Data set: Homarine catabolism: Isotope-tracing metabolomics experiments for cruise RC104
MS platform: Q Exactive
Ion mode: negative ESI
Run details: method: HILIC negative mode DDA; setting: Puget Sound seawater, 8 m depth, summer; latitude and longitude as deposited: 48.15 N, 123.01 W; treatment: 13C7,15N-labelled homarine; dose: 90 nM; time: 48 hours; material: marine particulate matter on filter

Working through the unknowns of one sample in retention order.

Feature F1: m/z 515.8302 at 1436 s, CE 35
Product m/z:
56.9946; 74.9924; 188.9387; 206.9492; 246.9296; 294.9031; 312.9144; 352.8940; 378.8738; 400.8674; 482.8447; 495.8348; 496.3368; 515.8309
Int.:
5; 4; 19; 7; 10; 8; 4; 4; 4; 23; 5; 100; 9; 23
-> Reads as inorganic or metal-containing ion.

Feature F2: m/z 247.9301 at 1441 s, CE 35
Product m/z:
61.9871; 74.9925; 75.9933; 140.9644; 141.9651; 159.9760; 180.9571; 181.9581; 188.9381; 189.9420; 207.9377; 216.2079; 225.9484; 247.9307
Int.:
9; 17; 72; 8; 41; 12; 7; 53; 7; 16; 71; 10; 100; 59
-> Reads as inorganic or metal-containing ion.

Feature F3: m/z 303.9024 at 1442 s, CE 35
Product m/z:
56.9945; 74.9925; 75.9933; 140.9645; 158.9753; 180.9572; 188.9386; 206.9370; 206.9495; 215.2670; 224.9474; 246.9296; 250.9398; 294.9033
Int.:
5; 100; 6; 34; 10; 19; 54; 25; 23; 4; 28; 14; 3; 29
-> Reads as inorganic or metal-containing ion.

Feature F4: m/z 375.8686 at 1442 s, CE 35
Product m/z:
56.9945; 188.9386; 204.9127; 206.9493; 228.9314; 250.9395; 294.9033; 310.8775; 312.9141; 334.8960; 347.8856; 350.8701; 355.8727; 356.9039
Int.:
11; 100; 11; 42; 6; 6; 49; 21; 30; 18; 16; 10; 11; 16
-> Reads as inorganic or metal-containing ion.

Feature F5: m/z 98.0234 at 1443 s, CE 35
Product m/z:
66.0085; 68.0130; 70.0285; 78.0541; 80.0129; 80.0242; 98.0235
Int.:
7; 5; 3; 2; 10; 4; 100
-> Mass differences fit H2O to 80.0129, CO to 70.0285, CH2O to 68.0130. No formula scored well. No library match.

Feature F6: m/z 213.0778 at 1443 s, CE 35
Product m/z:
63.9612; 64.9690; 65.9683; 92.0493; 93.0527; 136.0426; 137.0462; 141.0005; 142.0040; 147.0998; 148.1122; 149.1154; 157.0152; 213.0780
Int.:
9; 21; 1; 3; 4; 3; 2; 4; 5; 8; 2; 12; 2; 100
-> Mass differences fit C4H8 to 157.0152. Low-mass fragments fit 157.0152 C6H5O5-. No formula scored well. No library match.

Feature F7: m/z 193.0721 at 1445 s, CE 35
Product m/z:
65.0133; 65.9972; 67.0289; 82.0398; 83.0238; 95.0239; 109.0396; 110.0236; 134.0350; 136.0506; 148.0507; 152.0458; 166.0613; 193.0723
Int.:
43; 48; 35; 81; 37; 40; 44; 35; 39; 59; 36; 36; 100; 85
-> Best ion formula, uncertain: C7H13O6-. Another ion of the same compound would help confirm this. Some main peaks are unassigned, so the spectrum may be mixed.

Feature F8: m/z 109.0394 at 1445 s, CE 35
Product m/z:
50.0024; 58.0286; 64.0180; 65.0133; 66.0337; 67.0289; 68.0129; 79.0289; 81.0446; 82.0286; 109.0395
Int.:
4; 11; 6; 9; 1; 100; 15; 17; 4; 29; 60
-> Mass differences fit HCN to 82.0286, CH2O to 79.0289, C2H2O to 67.0289. No formula scored well. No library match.

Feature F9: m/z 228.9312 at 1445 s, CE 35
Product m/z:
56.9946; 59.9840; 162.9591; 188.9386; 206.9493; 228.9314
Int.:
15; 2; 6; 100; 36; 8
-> Reads as inorganic or metal-containing ion.

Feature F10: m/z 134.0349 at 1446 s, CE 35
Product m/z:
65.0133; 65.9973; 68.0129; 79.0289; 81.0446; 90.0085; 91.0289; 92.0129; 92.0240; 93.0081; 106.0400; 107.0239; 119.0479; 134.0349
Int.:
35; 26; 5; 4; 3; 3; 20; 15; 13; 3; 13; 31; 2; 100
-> Mass differences fit HCN to 107.0239, CO to 106.0400, C2H2O to 92.0240, HNCO to 91.0289. No formula scored well. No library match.

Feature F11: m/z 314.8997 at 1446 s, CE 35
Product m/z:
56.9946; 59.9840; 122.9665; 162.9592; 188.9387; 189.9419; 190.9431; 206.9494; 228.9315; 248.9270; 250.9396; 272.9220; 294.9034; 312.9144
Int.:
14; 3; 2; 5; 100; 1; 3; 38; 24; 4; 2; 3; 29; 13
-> Reads as inorganic or metal-containing ion.

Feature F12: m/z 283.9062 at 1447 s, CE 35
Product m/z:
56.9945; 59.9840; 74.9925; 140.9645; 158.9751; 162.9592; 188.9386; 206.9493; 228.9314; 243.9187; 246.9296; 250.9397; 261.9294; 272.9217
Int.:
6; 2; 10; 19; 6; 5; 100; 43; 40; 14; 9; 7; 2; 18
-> Reads as inorganic or metal-containing ion.

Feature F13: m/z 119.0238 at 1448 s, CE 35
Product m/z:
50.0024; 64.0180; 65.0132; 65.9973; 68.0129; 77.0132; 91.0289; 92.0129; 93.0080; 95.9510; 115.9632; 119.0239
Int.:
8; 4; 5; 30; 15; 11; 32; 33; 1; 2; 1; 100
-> Mass differences fit HCN to 92.0129, CO to 91.0289, C2H2O to 77.0132. No formula scored well. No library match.

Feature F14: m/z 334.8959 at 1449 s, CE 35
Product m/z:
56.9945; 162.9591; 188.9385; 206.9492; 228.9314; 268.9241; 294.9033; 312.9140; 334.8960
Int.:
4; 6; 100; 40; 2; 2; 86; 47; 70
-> Reads as inorganic or metal-containing ion.

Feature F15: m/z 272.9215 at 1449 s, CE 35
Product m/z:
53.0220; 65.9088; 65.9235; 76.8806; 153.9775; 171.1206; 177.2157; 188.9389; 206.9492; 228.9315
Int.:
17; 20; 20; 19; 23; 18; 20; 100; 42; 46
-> Reads as inorganic or metal-containing ion.

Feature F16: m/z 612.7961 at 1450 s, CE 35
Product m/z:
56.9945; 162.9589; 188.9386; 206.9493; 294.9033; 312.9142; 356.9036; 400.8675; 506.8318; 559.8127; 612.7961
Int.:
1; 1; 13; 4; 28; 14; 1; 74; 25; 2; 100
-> Reads as inorganic or metal-containing ion.

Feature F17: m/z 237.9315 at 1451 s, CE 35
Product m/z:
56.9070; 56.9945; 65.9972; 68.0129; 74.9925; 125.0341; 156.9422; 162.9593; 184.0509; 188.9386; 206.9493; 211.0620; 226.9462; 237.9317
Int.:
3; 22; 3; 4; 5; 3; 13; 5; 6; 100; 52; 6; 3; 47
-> Reads as inorganic or metal-containing ion.

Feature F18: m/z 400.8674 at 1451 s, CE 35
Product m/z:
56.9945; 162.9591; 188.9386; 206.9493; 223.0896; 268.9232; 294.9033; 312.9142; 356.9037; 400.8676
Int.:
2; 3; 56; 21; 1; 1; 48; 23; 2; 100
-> Reads as inorganic or metal-containing ion.

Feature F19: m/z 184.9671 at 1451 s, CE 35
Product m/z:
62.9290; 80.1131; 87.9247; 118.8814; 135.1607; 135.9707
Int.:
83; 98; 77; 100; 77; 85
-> Reads as inorganic or metal-containing ion.

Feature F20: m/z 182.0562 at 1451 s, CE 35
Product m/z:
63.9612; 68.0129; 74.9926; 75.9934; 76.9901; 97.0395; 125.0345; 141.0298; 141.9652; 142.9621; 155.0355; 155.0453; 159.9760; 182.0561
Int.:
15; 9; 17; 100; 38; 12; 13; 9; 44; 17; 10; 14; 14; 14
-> Mass differences fit HCN to 155.0453. No formula scored well. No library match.

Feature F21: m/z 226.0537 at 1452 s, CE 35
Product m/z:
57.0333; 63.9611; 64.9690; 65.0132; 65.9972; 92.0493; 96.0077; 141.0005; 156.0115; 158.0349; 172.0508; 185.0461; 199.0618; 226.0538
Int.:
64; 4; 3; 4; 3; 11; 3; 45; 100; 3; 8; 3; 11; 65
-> Best ion formula, uncertain: C10H12NO3S-. This spectrum alone may not be enough to confirm it.

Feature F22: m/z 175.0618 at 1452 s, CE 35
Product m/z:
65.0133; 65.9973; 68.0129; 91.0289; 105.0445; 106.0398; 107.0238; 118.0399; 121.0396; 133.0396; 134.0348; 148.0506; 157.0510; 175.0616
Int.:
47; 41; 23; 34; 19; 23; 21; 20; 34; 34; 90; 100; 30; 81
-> Best ion formula, uncertain: C7H11O5-. Some main peaks are unassigned, so the spectrum may be mixed.

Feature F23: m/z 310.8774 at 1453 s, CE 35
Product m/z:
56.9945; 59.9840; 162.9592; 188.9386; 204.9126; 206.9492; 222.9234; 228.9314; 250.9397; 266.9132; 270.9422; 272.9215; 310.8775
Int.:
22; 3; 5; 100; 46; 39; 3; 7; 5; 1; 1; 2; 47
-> Reads as inorganic or metal-containing ion.

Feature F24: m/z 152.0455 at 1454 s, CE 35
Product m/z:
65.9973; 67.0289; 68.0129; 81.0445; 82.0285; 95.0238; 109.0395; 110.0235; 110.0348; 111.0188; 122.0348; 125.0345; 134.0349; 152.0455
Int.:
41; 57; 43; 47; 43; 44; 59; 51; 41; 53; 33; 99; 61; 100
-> Best ion formula, uncertain: C6H6N3O2-.

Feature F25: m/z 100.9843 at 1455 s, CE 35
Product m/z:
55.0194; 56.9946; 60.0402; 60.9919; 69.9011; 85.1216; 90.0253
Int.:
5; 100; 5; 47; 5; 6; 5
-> Mass differences fit CO2 to 56.9946. No formula scored well. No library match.

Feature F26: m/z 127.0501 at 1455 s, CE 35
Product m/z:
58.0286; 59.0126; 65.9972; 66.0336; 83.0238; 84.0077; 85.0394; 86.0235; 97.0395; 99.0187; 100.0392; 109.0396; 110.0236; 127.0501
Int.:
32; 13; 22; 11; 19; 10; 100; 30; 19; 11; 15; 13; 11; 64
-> Mass differences fit H2O to 109.0396, HCN to 100.0392, CH2O to 97.0395, C2H2O to 85.0394. No formula scored well. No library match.

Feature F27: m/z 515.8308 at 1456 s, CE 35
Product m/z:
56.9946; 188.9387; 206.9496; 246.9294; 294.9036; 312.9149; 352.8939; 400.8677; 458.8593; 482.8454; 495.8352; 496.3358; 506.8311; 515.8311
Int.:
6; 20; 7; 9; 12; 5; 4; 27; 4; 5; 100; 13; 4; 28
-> Reads as inorganic or metal-containing ion.

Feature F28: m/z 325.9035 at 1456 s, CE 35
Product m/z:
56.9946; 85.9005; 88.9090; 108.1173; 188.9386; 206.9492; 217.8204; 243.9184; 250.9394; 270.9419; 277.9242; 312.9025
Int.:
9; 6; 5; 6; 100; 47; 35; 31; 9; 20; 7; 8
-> Reads as inorganic or metal-containing ion.

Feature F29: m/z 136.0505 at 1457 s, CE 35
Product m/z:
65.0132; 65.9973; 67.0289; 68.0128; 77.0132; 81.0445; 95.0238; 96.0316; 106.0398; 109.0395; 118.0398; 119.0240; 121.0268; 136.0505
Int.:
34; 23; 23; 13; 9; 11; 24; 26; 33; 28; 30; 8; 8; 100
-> Mass differences fit NH3 to 119.0240, H2O to 118.0398, HCN to 109.0395, CH2O to 106.0398. No formula scored well. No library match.
